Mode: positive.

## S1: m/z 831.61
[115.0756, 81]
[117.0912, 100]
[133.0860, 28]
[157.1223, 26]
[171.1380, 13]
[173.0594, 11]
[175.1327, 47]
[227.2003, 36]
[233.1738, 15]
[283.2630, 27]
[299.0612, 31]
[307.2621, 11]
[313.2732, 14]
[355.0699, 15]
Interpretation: By mass alone: 117.0912 C6H13O2+, 115.0756 C6H11O2+. Retention 35.6 min.

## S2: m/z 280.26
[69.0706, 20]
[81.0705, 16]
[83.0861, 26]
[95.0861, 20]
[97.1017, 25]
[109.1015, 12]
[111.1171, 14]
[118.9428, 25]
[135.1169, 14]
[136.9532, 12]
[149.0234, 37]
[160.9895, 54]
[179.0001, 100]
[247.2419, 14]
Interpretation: By mass alone: 69.0706 C5H9+. Retention 35.6 min.

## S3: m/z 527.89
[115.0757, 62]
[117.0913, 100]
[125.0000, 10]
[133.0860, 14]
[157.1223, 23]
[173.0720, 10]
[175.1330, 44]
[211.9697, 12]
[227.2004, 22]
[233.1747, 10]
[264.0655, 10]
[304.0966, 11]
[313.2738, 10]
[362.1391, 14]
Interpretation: By mass alone: 117.0913 C6H13O2+, 115.0757 C6H11O2+. Retention 35.6 min.

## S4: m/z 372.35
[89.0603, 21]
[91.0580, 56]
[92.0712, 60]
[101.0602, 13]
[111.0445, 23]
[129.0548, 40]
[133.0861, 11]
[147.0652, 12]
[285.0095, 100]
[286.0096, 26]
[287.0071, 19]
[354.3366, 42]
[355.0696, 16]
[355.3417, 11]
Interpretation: By mass alone: 129.0548 C6H9O3+, 111.0445 C6H7O2+, 101.0602 C5H9O2+, 92.0712 C3H10NO2+, 89.0603 C4H9O2+. Retention 35.7 min.

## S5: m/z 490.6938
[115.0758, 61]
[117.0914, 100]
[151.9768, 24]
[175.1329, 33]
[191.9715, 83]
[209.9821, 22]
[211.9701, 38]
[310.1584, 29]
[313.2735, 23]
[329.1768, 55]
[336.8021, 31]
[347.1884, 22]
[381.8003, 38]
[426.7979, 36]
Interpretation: By mass alone: 117.0914 C6H13O2+, 115.0758 C6H11O2+. Retention 35.7 min.

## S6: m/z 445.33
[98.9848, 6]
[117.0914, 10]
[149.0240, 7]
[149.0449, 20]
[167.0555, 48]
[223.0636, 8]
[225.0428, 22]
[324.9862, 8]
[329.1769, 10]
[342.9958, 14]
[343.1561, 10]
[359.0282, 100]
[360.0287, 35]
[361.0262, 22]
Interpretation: Likely siloxane background ion. Retention 35.7 min.

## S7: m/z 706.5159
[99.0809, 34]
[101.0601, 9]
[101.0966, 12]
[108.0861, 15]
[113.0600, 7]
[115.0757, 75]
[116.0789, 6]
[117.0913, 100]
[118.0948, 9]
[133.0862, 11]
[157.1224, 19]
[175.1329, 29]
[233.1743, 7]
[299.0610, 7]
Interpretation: By mass alone: 117.0913 C6H13O2+, 115.0757 C6H11O2+, 113.0600 C6H9O2+, 101.0966 C6H13O+, 101.0601 C5H9O2+, 99.0809 C6H11O+. Retention 35.6 min.

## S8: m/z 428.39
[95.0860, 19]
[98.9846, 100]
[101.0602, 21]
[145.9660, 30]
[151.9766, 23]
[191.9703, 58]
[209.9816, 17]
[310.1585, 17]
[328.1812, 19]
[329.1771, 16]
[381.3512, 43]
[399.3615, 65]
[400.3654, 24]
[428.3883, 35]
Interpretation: By mass alone: 101.0602 C5H9O2+, 95.0860 C7H11+. Retention 35.6 min.

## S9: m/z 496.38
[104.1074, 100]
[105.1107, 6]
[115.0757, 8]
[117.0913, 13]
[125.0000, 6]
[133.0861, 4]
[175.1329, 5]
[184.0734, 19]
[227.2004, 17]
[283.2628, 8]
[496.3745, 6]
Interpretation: By mass alone: 117.0913 C6H13O2+, 115.0757 C6H11O2+, 104.1074 C5H14NO+. Retention 35.6 min.

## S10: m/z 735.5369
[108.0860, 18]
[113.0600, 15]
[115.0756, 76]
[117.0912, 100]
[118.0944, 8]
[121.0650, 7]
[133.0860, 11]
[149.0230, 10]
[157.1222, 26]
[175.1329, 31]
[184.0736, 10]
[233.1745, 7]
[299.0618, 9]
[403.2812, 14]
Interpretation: By mass alone: 121.0650 C8H9O+, 117.0912 C6H13O2+, 115.0756 C6H11O2+, 113.0600 C6H9O2+. Retention 35.8 min.

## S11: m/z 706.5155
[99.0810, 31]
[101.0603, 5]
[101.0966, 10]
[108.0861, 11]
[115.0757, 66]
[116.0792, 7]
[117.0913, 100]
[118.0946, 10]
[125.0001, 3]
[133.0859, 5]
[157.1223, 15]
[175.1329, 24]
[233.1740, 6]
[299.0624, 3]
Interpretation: By mass alone: 117.0913 C6H13O2+, 115.0757 C6H11O2+, 101.0966 C6H13O+, 99.0810 C6H11O+. Retention 35.8 min.

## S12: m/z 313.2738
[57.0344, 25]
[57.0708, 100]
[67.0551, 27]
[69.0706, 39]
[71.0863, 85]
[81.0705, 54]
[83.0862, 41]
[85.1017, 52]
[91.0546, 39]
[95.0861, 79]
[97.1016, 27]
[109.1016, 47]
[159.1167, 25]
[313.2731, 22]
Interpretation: By mass alone: 109.1016 C8H13+, 97.1016 C7H13+, 95.0861 C7H11+, 91.0546 C7H7+, 85.1017 C6H13+, 83.0862 C6H11+, 81.0705 C6H9+, 71.0863 C5H11+, 69.0706 C5H9+, 67.0551 C5H7+. Retention 35.7 min.

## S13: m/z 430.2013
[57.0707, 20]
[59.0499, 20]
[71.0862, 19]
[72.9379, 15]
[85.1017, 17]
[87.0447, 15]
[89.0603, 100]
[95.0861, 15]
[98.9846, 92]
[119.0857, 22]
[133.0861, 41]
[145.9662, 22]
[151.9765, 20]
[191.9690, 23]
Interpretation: By mass alone: 119.0857 C9H11+, 95.0861 C7H11+, 89.0603 C4H9O2+, 87.0447 C4H7O2+, 85.1017 C6H13+, 71.0862 C5H11+, 59.0499 C3H7O+, 57.0707 C4H9+. Retention 35.6 min.

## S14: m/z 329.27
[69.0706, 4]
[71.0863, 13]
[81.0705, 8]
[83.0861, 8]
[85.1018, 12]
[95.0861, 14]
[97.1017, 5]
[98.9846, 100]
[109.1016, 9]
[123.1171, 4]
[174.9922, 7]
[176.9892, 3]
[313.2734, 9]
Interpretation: By mass alone: 109.1016 C8H13+, 95.0861 C7H11+, 85.1018 C6H13+, 83.0861 C6H11+, 81.0705 C6H9+, 71.0863 C5H11+. Retention 35.7 min.

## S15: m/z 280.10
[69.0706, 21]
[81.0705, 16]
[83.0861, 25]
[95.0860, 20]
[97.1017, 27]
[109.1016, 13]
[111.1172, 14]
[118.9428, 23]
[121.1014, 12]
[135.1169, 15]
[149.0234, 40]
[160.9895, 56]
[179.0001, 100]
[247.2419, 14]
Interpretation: By mass alone: 121.1014 C9H13+, 111.1172 C8H15+, 109.1016 C8H13+, 97.1017 C7H13+, 95.0860 C7H11+, 83.0861 C6H11+, 81.0705 C6H9+, 69.0706 C5H9+. Retention 35.8 min.

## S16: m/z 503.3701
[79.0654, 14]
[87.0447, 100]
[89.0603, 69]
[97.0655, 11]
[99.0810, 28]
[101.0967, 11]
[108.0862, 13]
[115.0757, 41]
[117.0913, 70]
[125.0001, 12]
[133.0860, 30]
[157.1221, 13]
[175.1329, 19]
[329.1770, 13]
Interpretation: By mass alone: 117.0913 C6H13O2+, 115.0757 C6H11O2+, 101.0967 C6H13O+, 99.0810 C6H11O+, 97.0655 C6H9O+, 89.0603 C4H9O2+, 87.0447 C4H7O2+. Retention 35.8 min.

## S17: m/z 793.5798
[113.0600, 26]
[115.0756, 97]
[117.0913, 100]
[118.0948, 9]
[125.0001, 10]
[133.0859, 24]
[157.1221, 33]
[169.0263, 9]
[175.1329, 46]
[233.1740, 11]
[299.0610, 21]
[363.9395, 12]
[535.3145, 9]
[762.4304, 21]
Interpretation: By mass alone: 117.0913 C6H13O2+, 115.0756 C6H11O2+, 113.0600 C6H9O2+. Retention 35.7 min.

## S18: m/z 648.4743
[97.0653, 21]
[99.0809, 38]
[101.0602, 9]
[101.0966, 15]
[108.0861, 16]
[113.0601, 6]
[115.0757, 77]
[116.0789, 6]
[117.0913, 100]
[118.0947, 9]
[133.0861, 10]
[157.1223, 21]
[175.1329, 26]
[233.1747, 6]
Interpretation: By mass alone: 117.0913 C6H13O2+, 115.0757 C6H11O2+, 113.0601 C6H9O2+, 101.0966 C6H13O+, 101.0602 C5H9O2+, 99.0809 C6H11O+, 97.0653 C6H9O+. Retention 35.8 min.

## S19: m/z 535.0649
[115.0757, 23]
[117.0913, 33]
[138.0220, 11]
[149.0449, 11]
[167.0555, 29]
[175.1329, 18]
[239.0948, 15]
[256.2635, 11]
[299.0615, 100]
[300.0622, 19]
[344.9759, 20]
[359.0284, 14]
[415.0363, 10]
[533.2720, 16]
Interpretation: Likely siloxane background ion. Retention 35.6 min.

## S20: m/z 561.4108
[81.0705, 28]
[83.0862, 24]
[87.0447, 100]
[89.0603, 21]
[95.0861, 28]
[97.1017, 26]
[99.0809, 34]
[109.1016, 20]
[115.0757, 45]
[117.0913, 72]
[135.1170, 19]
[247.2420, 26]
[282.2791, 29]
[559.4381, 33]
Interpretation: By mass alone: 135.1170 C10H15+, 117.0913 C6H13O2+, 115.0757 C6H11O2+, 109.1016 C8H13+, 99.0809 C6H11O+, 97.1017 C7H13+, 95.0861 C7H11+, 89.0603 C4H9O2+, 87.0447 C4H7O2+, 83.0862 C6H11+, 81.0705 C6H9+. Retention 35.7 min.

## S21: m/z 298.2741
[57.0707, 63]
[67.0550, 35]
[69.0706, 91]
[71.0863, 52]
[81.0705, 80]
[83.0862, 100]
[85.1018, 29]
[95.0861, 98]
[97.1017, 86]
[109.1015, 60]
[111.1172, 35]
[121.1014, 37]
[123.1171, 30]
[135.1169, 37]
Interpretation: By mass alone: 123.1171 C9H15+, 111.1172 C8H15+, 109.1015 C8H13+, 97.1017 C7H13+, 95.0861 C7H11+, 85.1018 C6H13+, 83.0862 C6H11+, 81.0705 C6H9+, 71.0863 C5H11+, 69.0706 C5H9+, 67.0550 C5H7+. Retention 35.8 min.

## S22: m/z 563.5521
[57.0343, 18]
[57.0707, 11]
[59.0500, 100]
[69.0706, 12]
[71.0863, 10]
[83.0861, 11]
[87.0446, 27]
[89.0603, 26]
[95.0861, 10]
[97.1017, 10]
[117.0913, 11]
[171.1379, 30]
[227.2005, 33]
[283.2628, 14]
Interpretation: By mass alone: 117.0913 C6H13O2+, 97.1017 C7H13+, 95.0861 C7H11+, 89.0603 C4H9O2+, 87.0446 C4H7O2+, 83.0861 C6H11+, 71.0863 C5H11+, 69.0706 C5H9+, 59.0500 C3H7O+. Retention 35.7 min.

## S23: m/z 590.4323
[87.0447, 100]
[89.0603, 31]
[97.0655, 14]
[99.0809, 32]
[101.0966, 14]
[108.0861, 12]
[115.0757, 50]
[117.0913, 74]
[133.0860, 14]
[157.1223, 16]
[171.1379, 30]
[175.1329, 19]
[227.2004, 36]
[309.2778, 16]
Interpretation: By mass alone: 117.0913 C6H13O2+, 115.0757 C6H11O2+, 101.0966 C6H13O+, 99.0809 C6H11O+, 97.0655 C6H9O+, 89.0603 C4H9O2+, 87.0447 C4H7O2+. Retention 35.6 min.

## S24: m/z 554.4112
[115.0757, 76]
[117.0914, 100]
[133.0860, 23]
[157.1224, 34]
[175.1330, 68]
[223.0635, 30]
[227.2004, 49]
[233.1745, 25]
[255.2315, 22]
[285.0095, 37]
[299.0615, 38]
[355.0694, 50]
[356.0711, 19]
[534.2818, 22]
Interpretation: By mass alone: 117.0914 C6H13O2+, 115.0757 C6H11O2+. Retention 35.8 min.

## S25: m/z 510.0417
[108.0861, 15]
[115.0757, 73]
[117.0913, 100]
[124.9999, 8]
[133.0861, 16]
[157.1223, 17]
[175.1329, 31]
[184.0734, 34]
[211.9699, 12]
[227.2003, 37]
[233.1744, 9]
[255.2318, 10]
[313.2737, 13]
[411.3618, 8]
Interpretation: By mass alone: 117.0913 C6H13O2+, 115.0757 C6H11O2+. Retention 35.7 min.

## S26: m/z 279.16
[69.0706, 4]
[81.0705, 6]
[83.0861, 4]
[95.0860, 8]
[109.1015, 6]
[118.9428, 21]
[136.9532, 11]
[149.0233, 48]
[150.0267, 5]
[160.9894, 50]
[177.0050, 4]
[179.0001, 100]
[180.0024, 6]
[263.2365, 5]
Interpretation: By mass alone: 109.1015 C8H13+, 95.0860 C7H11+, 81.0705 C6H9+. Retention 35.8 min.

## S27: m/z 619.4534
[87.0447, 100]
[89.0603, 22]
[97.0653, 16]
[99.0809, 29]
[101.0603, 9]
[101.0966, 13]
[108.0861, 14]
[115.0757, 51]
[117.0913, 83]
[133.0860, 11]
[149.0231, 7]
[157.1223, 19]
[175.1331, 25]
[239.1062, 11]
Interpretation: By mass alone: 117.0913 C6H13O2+, 115.0757 C6H11O2+, 101.0966 C6H13O+, 101.0603 C5H9O2+, 99.0809 C6H11O+, 97.0653 C6H9O+, 89.0603 C4H9O2+, 87.0447 C4H7O2+. Retention 35.8 min.

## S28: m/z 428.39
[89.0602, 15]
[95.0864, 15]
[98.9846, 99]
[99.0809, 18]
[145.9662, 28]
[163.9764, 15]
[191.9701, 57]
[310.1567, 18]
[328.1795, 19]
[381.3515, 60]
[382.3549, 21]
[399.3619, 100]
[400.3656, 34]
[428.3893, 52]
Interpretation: By mass alone: 99.0809 C6H11O+, 95.0864 C7H11+, 89.0602 C4H9O2+. Retention 35.8 min.

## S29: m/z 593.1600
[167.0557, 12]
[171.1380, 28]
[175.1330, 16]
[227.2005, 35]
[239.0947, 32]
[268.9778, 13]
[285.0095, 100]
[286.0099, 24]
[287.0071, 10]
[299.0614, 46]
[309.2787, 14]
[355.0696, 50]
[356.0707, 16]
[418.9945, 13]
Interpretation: Likely siloxane background ion. Retention 35.7 min.

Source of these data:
Species: Theonella swinhoei
Instrument: Q Exactive
Strain: yellow chemotype
Material: whole sponge
Data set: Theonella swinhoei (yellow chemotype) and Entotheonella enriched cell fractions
